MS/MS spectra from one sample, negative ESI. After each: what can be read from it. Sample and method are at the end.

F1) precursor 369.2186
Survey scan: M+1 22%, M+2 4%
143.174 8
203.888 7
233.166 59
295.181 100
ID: Tentative composition C22H29N2O3-. This scan alone may not settle the call. RT = 22.1 min Collision energy 21.5.
Peak assignments: 233.166 = C14H21N2O- | 295.181 = C19H23N2O- (C3H6O2 lost)

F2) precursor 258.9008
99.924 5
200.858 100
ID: Likely inorganic or metal-containing ion. This scan alone may not settle the call. RT = 22.1 min Collision energy 21.5.

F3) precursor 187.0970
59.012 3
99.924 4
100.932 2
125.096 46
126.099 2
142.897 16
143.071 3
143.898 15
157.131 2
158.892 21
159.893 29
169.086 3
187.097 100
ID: Likely inorganic or metal-containing ion. This scan alone may not settle the call. RT = 22.1 min Collision energy 21.5.

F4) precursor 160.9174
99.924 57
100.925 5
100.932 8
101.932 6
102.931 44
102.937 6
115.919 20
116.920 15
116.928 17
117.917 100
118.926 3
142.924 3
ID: Likely inorganic or metal-containing ion. The spectrum may be mixed. RT = 22.1 min Collision energy 21.5.

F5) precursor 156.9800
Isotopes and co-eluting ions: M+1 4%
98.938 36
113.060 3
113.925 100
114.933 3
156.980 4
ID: Likely inorganic or metal-containing ion. RT = 22.1 min Collision energy 21.5.

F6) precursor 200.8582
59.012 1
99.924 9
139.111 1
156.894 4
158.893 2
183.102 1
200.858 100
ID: Likely inorganic or metal-containing ion. RT = 22.1 min Collision energy 21.5.

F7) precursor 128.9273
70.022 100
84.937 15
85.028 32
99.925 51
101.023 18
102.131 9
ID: Likely inorganic or metal-containing ion. This scan alone may not settle the call. The spectrum may be mixed. RT = 22.2 min Collision energy 21.5.

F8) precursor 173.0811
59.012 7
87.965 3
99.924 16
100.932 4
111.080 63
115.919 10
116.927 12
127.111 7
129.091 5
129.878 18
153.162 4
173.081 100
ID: Likely inorganic or metal-containing ion. This scan alone may not settle the call. RT = 22.2 min Collision energy 21.5.

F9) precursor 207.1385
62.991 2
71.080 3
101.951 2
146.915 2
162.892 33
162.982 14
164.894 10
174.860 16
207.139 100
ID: Likely inorganic or metal-containing ion. The spectrum may be mixed. RT = 22.2 min Collision energy 21.5.

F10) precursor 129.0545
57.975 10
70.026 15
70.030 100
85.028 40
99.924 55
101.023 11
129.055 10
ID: Not annotated. The spectrum may be mixed. RT = 22.2 min Collision energy 21.5.

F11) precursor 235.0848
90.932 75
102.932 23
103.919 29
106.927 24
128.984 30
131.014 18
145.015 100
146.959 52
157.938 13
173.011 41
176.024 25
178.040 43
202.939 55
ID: Likely inorganic or metal-containing ion. This scan alone may not settle the call. RT = 22.2 min Collision energy 21.5.

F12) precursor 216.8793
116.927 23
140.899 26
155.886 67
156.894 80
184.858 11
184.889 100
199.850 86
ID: Likely inorganic or metal-containing ion. The spectrum may be mixed. RT = 22.2 min Collision energy 21.5.

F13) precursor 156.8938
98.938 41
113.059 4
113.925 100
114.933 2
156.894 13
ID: Likely inorganic or metal-containing ion. The spectrum may be mixed. RT = 22.2 min Collision energy 21.5.

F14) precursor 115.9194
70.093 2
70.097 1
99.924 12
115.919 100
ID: Likely inorganic or metal-containing ion. This scan alone may not settle the call. RT = 22.2 min Collision energy 21.5.

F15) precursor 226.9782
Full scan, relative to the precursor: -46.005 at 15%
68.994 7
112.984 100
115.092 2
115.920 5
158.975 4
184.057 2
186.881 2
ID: Likely inorganic or metal-containing ion. RT = 22.2 min Collision energy 21.5.

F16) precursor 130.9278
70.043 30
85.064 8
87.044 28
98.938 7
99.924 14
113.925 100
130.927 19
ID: Likely inorganic or metal-containing ion. RT = 22.2 min Collision energy 21.5.

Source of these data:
Source: Solanum lycopersicum
Mass spectrometer: Thermo Q Exactive Plus Orbitrap
Treatment: control (no waterlogging)
Method: C30 reversed phase, negative mode
Extract: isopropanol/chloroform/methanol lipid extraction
Strain: Moneymaker
Material: roots
Sample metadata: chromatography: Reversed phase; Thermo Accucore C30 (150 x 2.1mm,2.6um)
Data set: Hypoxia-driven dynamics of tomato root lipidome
